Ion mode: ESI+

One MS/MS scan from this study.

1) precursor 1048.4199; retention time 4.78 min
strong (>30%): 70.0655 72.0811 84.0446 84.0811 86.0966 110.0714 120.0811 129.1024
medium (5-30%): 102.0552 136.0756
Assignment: Low-mass fragments fit 136.0756 C8H10NO+, 129.1024 C6H13N2O+, 120.0811 C8H10N+, 110.0714 C5H8N3+, 102.0552 C4H8NO2+, 86.0966 C5H12N+, 84.0811 C5H10N+, 84.0446 C4H6NO+, 72.0811 C4H10N+, 70.0655 C4H8N+.
